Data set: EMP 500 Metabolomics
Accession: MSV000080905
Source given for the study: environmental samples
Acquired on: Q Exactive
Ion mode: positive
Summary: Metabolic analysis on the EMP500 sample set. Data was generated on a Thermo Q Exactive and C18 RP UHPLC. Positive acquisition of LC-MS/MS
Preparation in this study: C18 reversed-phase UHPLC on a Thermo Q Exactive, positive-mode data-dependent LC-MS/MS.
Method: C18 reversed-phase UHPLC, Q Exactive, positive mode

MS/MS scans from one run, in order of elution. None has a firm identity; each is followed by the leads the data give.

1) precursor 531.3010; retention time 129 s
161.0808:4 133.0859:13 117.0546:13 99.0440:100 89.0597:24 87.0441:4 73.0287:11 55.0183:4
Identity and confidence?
Ion formula probably C23H47O13+.
Fragment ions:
  55.0183 C3H3O+
  73.0287 C3H5O2+
  87.0441 C4H7O2+
  89.0597 C4H9O2+
  99.0440 C5H7O2+
  117.0546 C5H9O3+
  161.0808 C7H13O4+

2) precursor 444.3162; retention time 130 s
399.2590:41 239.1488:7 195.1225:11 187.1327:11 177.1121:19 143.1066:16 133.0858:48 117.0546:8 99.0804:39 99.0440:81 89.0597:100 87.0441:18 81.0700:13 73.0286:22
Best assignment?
Likely formula C20H42O9 ([M+NH4]+, ion C20H46NO9+). Class: Organooxygen compounds.
Fragment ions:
  73.0286 C3H5O2+
  81.0700 C6H9+
  87.0441 C4H7O2+
  89.0597 C4H9O2+
  99.0440 C5H7O2+
  99.0804 C6H11O+
  117.0546 C5H9O3+
  143.1066 C8H15O2+
  177.1121 C8H17O4+
  187.1327 C10H19O3+
  195.1225 C8H19O5+
  239.1488 C10H23O6+
  399.2590 C18H39O9+ loss of C2H7N

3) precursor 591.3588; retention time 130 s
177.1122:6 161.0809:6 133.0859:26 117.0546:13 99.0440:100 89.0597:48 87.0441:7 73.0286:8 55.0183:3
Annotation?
[M+H]+ of C26H54O14; a weak lead is HO-PEG13-OH, OCCOCCOCCOCCOCCOCCOCCOCCOCCOCCOCCOCCOCCO or something close to it. Class: Organooxygen compounds.
Possible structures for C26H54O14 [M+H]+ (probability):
  HO-PEG13-OH, OCCOCCOCCOCCOCCOCCOCCOCCOCCOCCOCCOCCOCCO (39%)
  other (61%)
Fragment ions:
  73.0286 C3H5O2+
  87.0441 C4H7O2+
  89.0597 C4H9O2+
  99.0440 C5H7O2+
  117.0546 C5H9O3+
  161.0809 C7H13O4+
  177.1122 C8H17O4+

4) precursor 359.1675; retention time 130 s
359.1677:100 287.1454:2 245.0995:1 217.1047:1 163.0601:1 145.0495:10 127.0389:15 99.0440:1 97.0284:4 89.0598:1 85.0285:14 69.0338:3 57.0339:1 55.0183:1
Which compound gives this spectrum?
Ion formula probably C15H28NaO8+. Another ion of the same compound would help confirm this.
Fragment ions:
  57.0339 C3H5O+
  69.0338 C4H5O+
  85.0285 C4H5O2+
  89.0598 C4H9O2+
  97.0284 C5H5O2+
  99.0440 C5H7O2+
  127.0389 C6H7O3+
  145.0495 C6H9O4+
  163.0601 C6H11O5+
  217.1047 C8H18NaO5+
  245.0995 C9H18NaO6+
  287.1454 C12H24NaO6+ loss of C3H4O2
  359.1677 C15H28NaO8+ precursor

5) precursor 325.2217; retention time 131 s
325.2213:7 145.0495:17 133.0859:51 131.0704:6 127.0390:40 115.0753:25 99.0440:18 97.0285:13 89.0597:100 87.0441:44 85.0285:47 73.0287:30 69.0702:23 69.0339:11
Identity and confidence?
Likely formula C15H32O7 ([M+H]+, ion C15H33O7+).
Fragment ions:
  69.0339 C4H5O+
  69.0702 C5H9+
  73.0287 C3H5O2+
  85.0285 C4H5O2+
  87.0441 C4H7O2+
  89.0597 C4H9O2+
  97.0285 C5H5O2+
  99.0440 C5H7O2+
  115.0753 C6H11O2+
  127.0390 C6H7O3+
  131.0704 C6H11O3+
  145.0495 C6H9O4+
  325.2213 C15H33O7+ precursor

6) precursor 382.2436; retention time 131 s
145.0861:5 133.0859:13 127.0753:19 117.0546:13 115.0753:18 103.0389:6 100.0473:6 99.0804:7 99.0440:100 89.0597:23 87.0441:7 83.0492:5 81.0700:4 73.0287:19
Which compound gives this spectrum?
Ion formula probably C17H36NO8+.
Fragment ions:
  73.0287 C3H5O2+
  81.0700 C6H9+
  83.0492 C5H7O+
  87.0441 C4H7O2+
  89.0597 C4H9O2+
  99.0440 C5H7O2+
  99.0804 C6H11O+
  103.0389 C4H7O3+
  115.0753 C6H11O2+
  117.0546 C5H9O3+
  127.0753 C7H11O2+
  145.0861 C7H13O3+

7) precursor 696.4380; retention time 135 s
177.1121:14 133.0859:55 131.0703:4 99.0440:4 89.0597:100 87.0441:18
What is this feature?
[M+NH4]+ of C30H62O16, probably HO-PEG15-OH, OCCOCCOCCOCCOCCOCCOCCOCCOCCOCCOCCOCCOCCOCCOCCO. Class: Organooxygen compounds.
Possible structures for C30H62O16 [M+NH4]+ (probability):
  HO-PEG15-OH, OCCOCCOCCOCCOCCOCCOCCOCCOCCOCCOCCOCCOCCOCCOCCO (89%)
  other (11%)
Fragment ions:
  87.0441 C4H7O2+
  89.0597 C4H9O2+ (piece *CCOCCO)
  99.0440 C5H7O2+
  131.0703 C6H11O3+
  177.1121 C8H17O4+ (piece *CCOCCOCCOCCO)

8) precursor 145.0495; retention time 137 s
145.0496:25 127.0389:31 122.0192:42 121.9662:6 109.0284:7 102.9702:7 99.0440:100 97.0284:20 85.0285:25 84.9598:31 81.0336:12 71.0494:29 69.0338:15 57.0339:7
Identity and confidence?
Ion formula probably C6H9O4+.
Fragment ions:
  57.0339 C3H5O+ loss of C3H4O3
  69.0338 C4H5O+ loss of C2H4O3
  71.0494 C4H7O+ loss of C2H2O3
  81.0336 C5H5O+ loss of CH2O2 + H2O
  85.0285 C4H5O2+ loss of C2H4O2
  97.0284 C5H5O2+ loss of CH4O2
  99.0440 C5H7O2+ loss of CH2O2
  109.0284 C6H5O2+ loss of 2 H2O
  127.0389 C6H7O3+ loss of H2O
  145.0496 C6H9O4+ precursor

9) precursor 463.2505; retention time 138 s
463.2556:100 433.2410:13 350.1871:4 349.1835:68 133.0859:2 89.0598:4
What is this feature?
Mass differences fit CH2O to 433.2410. Candidate ion formulas, none certain: C26H39O5S+, score 0.72. Top candidate: [M+H]+ of C26H38O5S. Under C26H39O5S+: assigned ions: 433.2410 C25H37O4S+, 349.1835 C20H29O3S+.

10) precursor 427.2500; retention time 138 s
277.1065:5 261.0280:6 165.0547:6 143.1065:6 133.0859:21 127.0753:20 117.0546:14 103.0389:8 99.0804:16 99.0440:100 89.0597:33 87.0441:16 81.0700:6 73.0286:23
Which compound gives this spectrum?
Low-mass fragments fit 143.1065 C8H15O2+, 127.0753 C7H11O2+, 117.0546 C5H9O3+, 103.0389 C4H7O3+, 99.0804 C6H11O+, 99.0440 C5H7O2+, 89.0597 C4H9O2+, 87.0441 C4H7O2+, 81.0700 C6H9+, 73.0286 C3H5O2+. Possible markers: 89.0597 (polyethylene glycol unit). Candidate ion formulas, none certain: C23H39O5S+, score 0.44.

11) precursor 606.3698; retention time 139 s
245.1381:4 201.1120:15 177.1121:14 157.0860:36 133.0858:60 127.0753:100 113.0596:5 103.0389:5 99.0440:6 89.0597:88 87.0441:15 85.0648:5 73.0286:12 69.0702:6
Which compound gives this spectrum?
Likely formula C26H52O14 ([M+NH4]+, ion C26H56NO14+).
Fragment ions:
  69.0702 C5H9+
  73.0286 C3H5O2+
  85.0648 C5H9O+
  87.0441 C4H7O2+
  89.0597 C4H9O2+
  99.0440 C5H7O2+
  103.0389 C4H7O3+
  113.0596 C6H9O2+
  127.0753 C7H11O2+
  157.0860 C8H13O3+
  177.1121 C8H17O4+
  201.1120 C10H17O4+
  245.1381 C12H21O5+

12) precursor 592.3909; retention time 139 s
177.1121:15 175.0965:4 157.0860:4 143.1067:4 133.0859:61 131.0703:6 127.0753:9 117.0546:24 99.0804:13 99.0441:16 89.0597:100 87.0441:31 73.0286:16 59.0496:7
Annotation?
[M+NH4]+ of C26H54O13; a weak lead is OCCOCCOCCOCCOCCOCCCCOCCOCCOCCOCCOCCOCCO or something close to it. Class: Organooxygen compounds.
Fragment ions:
  59.0496 C3H7O+
  73.0286 C3H5O2+
  87.0441 C4H7O2+
  89.0597 C4H9O2+
  99.0441 C5H7O2+
  99.0804 C6H11O+
  117.0546 C5H9O3+
  127.0753 C7H11O2+
  131.0703 C6H11O3+
  143.1067 C8H15O2+
  175.0965 C8H15O4+
  177.1121 C8H17O4+

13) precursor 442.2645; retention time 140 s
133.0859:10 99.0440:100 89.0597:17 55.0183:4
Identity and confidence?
Likely formula C19H36O10 ([M+NH4]+, ion C19H40NO10+). A better scan would help confirm this.
Possible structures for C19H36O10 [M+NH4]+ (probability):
  C=CC(=O)OCCOCCOCCOCCOCCOCCOCCOCCO (20%)
  other (80%)
Fragment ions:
  55.0183 C3H3O+
  89.0597 C4H9O2+
  99.0440 C5H7O2+

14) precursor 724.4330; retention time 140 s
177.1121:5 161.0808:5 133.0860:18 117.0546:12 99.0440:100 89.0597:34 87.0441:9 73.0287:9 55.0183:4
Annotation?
Likely formula C31H62O17 ([M+NH4]+, ion C31H66NO17+).
Possible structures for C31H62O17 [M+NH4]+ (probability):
  O=C(O)CCOCCOCCOCCOCCOCCOCCOCCOCCOCCOCCOCCOCCOCCOCCO (12%)
  O=C(CCOCCOCCOCCOCCOCCOCCOCCO)OCCOCCOCCOCCOCCOCCOCCO (in silico) (3%)
  other (85%)
Fragment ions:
  73.0287 C3H5O2+
  87.0441 C4H7O2+
  89.0597 C4H9O2+
  99.0440 C5H7O2+
  117.0546 C5H9O3+
  161.0808 C7H13O4+
  177.1121 C8H17O4+

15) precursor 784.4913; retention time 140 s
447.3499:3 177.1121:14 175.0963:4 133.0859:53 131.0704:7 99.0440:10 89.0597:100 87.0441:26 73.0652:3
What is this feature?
[M+NH4]+ of C34H70O18, probably HO-PEG17-OH, OCCOCCOCCOCCOCCOCCOCCOCCOCCOCCOCCOCCOCCOCCOCCOCCOCCO. Class: Organooxygen compounds.
Possible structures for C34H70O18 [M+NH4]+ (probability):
  HO-PEG17-OH, OCCOCCOCCOCCOCCOCCOCCOCCOCCOCCOCCOCCOCCOCCOCCOCCOCCO (87%)
  other (13%)
Fragment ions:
  87.0441 C4H7O2+
  89.0597 C4H9O2+ (piece *CCOCCO)
  99.0440 C5H7O2+
  131.0704 C6H11O3+
  177.1121 C8H17O4+ (piece *CCOCCOCCOCCO)

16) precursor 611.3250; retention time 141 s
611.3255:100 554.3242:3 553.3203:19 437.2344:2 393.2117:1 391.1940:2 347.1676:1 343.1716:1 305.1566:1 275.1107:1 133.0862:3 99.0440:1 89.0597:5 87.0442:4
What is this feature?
Likely formula C26H52O14 ([M+Na]+, ion C26H52NaO14+). Another ion of the same compound would help confirm this.
Fragment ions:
  87.0442 C4H7O2+
  89.0597 C4H9O2+
  99.0440 C5H7O2+
  275.1107 C10H20NaO7+
  305.1566 C12H26NaO7+
  343.1716 C15H28NaO7+
  347.1676 C14H28NaO8+
  391.1940 C16H32NaO9+
  393.2117 C18H33O9+
  437.2344 C18H38NaO10+
  611.3255 C26H52NaO14+ precursor

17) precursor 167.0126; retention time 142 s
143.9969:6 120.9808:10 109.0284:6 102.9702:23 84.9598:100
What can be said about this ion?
Probably not a sample metabolite as such: calcium adduct ion, CaC5H7N2O2+.

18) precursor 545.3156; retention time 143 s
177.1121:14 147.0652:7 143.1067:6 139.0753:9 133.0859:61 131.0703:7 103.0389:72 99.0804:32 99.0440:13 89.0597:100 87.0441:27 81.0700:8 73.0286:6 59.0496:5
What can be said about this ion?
Candidate ion formulas, none certain: C24H49O13+, score 0.80. Top candidate: [M+H]+ of C24H48O13. Under C24H49O13+: assigned ions: 177.1121 C8H17O4+, 147.0652 C6H11O4+, 143.1067 C8H15O2+, 139.0753 C8H11O2+, 131.0703 C6H11O3+, 103.0389 C4H7O3+, 99.0804 C6H11O+, 99.0440 C5H7O2+, 89.0597 C4H9O2+, 87.0441 C4H7O2+, 81.0700 C6H9+, 73.0286 C3H5O2+, 59.0496 C3H7O+.

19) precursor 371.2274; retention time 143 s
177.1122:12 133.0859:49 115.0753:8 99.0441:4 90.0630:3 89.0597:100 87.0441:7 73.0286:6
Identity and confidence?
[M+H]+ of C16H34O9, probably Octaethylene glycol, OCCOCCOCCOCCOCCOCCOCCOCCO. Class: Organooxygen compounds.
Possible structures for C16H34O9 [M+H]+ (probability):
  Octaethylene glycol, OCCOCCOCCOCCOCCOCCOCCOCCO (72%)
  other (28%)
Fragment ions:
  73.0286 C3H5O2+
  87.0441 C4H7O2+
  89.0597 C4H9O2+ (piece *CCOCCO)
  115.0753 C6H11O2+
  177.1122 C8H17O4+ (piece *CCOCCOCCOCCO)

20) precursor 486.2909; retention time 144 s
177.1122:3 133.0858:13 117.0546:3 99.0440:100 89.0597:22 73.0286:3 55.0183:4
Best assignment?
Tentatively C=CC(=O)OCCOCCOCCOCCOCCOCCOCCOCCOCCO (C21H40O11, [M+NH4]+). Class: Carboxylic acids and derivatives.
Possible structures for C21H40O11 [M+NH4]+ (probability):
  C=CC(=O)OCCOCCOCCOCCOCCOCCOCCOCCOCCO (66%)
  COC=C(C)C(=O)OCCOCCOCCOCCOCCOCCOCCOCCO (6%)
  other (28%)
Fragment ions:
  55.0183 C3H3O+
  89.0597 C4H9O2+
  99.0440 C5H7O2+

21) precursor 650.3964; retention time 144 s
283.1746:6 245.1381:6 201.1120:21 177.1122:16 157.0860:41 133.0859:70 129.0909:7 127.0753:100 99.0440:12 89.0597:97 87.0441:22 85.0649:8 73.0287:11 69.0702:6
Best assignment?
Likely formula C28H56O15 ([M+NH4]+, ion C28H60NO15+).
Fragment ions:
  69.0702 C5H9+
  73.0287 C3H5O2+
  85.0649 C5H9O+
  87.0441 C4H7O2+
  89.0597 C4H9O2+
  99.0440 C5H7O2+
  127.0753 C7H11O2+
  129.0909 C7H13O2+
  157.0860 C8H13O3+
  177.1122 C8H17O4+
  201.1120 C10H17O4+
  245.1381 C12H21O5+
  283.1746 C12H27O7+

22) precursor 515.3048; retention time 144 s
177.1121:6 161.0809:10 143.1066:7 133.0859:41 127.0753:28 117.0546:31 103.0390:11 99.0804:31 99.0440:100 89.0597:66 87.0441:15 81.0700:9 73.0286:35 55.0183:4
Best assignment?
Low-mass fragments fit 143.1066 C8H15O2+, 127.0753 C7H11O2+, 117.0546 C5H9O3+, 103.0390 C4H7O3+, 99.0804 C6H11O+, 99.0440 C5H7O2+, 89.0597 C4H9O2+, 87.0441 C4H7O2+, 81.0700 C6H9+, 73.0286 C3H5O2+. Possible markers: 89.0597 (polyethylene glycol unit). Candidate ion formulas, none certain: C23H47O12+, score 0.20.

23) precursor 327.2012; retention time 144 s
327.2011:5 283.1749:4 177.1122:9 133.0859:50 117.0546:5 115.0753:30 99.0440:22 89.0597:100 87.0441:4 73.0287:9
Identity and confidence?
Likely heptaethylene glycol, OCCOCCOCCOCCOCCOCCOCCO or a close isomer (C14H30O8, [M+H]+). Class: Organooxygen compounds.
Possible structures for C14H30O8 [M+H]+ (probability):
  heptaethylene glycol, OCCOCCOCCOCCOCCOCCOCCO (46%)
  other (54%)
Fragment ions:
  73.0287 C3H5O2+
  87.0441 C4H7O2+
  89.0597 C4H9O2+
  99.0440 C5H7O2+
  115.0753 C6H11O2+
  117.0546 C5H9O3+
  177.1122 C8H17O4+
  327.2011 C14H31O8+ precursor

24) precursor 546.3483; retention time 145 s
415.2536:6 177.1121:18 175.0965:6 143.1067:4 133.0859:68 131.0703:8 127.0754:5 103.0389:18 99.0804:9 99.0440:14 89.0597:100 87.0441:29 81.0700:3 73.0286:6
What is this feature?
Likely formula C24H48O12 ([M+NH4]+, ion C24H52NO12+). Class: Organooxygen compounds.
Possible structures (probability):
  C=COCCOCCOCCOCCOCCOCCOCCOCCOCCOCCOCCO as [M+NH4]+ (32%)
  C1COCCOCCOCCOCCOCCOCCOCCOCCOCCOCCOCCO1 as [M+NH4]+ (7%)
  NCCOCCOCCOCCOCCOCCOCCOCCOCCOCCOCCOCCO as [M+H]+ (5%)
  C=CCOCC(O)COCCOCCOCCOCCOCCOCCOCCOCCOCCO as [M+NH4]+ (in silico) (3%)
  other (53%)
Fragment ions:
  73.0286 C3H5O2+
  87.0441 C4H7O2+
  89.0597 C4H9O2+
  99.0440 C5H7O2+
  99.0804 C6H11O+
  103.0389 C4H7O3+
  127.0754 C7H11O2+
  131.0703 C6H11O3+
  175.0965 C8H15O4+
  177.1121 C8H17O4+
  415.2536 C18H39O10+

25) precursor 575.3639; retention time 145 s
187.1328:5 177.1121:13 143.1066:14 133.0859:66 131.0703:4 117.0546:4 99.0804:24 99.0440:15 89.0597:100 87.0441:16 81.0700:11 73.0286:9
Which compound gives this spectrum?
Ion formula probably C26H55O13+. Class: Organooxygen compounds.
Fragment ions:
  73.0286 C3H5O2+
  81.0700 C6H9+
  87.0441 C4H7O2+
  89.0597 C4H9O2+
  99.0440 C5H7O2+
  99.0804 C6H11O+
  143.1066 C8H15O2+
  177.1121 C8H17O4+
  187.1328 C10H19O3+

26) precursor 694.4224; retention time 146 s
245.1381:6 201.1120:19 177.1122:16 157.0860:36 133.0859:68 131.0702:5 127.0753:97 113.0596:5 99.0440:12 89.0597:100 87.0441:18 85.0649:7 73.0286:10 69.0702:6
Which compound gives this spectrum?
Ion formula probably C30H64NO16+.
Fragment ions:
  69.0702 C5H9+
  73.0286 C3H5O2+
  85.0649 C5H9O+
  87.0441 C4H7O2+
  89.0597 C4H9O2+
  99.0440 C5H7O2+
  113.0596 C6H9O2+
  127.0753 C7H11O2+
  131.0702 C6H11O3+
  157.0860 C8H13O3+
  177.1122 C8H17O4+
  201.1120 C10H17O4+
  245.1381 C12H21O5+

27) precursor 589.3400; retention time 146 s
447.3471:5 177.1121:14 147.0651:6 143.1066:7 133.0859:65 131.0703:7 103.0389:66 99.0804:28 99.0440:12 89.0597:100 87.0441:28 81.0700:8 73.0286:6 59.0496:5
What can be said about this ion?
Likely formula C26H52O14 ([M+H]+, ion C26H53O14+).
Fragment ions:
  59.0496 C3H7O+
  73.0286 C3H5O2+
  81.0700 C6H9+
  87.0441 C4H7O2+
  89.0597 C4H9O2+
  99.0440 C5H7O2+
  99.0804 C6H11O+
  103.0389 C4H7O3+
  131.0703 C6H11O3+
  143.1066 C8H15O2+
  147.0651 C6H11O4+
  177.1121 C8H17O4+

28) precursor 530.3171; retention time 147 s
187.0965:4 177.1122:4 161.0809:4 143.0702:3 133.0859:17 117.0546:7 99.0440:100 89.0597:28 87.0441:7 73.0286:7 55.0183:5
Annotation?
Tentatively C=CC(=O)OCCOCCOCCOCCOCCOCCOCCOCCOCCOCCO (C23H44O12, [M+NH4]+). Class: Carboxylic acids and derivatives.
Possible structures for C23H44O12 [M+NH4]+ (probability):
  C=CC(=O)OCCOCCOCCOCCOCCOCCOCCOCCOCCOCCO (63%)
  other (37%)
Fragment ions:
  55.0183 C3H3O+
  73.0286 C3H5O2+
  87.0441 C4H7O2+
  89.0597 C4H9O2+
  99.0440 C5H7O2+
  117.0546 C5H9O3+

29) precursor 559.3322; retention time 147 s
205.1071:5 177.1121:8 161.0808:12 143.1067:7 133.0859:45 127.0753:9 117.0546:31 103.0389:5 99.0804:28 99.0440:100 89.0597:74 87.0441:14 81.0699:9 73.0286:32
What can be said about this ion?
Likely formula C25H50O13 ([M+H]+, ion C25H51O13+).
Fragment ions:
  73.0286 C3H5O2+
  81.0699 C6H9+
  87.0441 C4H7O2+
  89.0597 C4H9O2+
  99.0440 C5H7O2+
  99.0804 C6H11O+
  103.0389 C4H7O3+
  117.0546 C5H9O3+
  127.0753 C7H11O2+
  143.1067 C8H15O2+
  161.0808 C7H13O4+
  177.1121 C8H17O4+
  205.1071 C9H17O5+
